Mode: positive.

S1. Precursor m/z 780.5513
146.9805 | 115 = C2H5NaO4P+; 184.0718 | 999; 597.4874 | 70; 599.4993 | 48; 721.4772 | 76; 723.4891 | 62 = C39H73NaO8P+
780.5500 | 111 = precursor
Assignment: Ion formula probably C42H80NNaO8P+. Observed at 654 s.

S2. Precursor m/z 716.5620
133.0888 | 44; 184.0713 | 999; 185.0728 | 107; 264.2695 | 129; 339.2890 | 96; 518.4837 | 62
575.4969 | 70 = C37H67O4+; 577.5071 | 70
Assignment: Likely the lipid PC O-32:2 (C40H78NO7P, [M+H]+). Observed at 656 s.

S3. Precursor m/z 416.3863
122.0947 | 17 = C8H12N+; 150.0900 | 216 = C9H12NO+; 150.1387 | 28; 151.0948 | 69; 178.1190 | 15; 192.1386 | 15
249.2086 | 13; 290.2874 | 11; 374.3800 | 14; 414.3145 | 15; 416.3872 | 999 = precursor
Assignment: Ion formula probably C28H50NO+. A better scan would help confirm this. Observed at 657 s.
Structure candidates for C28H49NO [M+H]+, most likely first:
  Cc1c(N)cc2c(c1C)OC(C)(CCCC(C)CCCC(C)CCCC(C)C)CC2: 0.06
  Cc1cc2c(c(C)c1O)CCC(C)(CCCC(C)CCCC(C)CCCC(C)C)N2: 0.05
  something else: 0.89

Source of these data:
Sample origin: Homo sapiens
Mass spectrometer: maXis
Study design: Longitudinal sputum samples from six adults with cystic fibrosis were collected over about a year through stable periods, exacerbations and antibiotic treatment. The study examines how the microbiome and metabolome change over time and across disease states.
Extract: ethyl acetate and methanol
Material: sputum
Clinical group: cystic fibrosis
Method: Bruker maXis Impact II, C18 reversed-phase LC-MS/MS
Data set: Longitudinal CF Sputum Samples
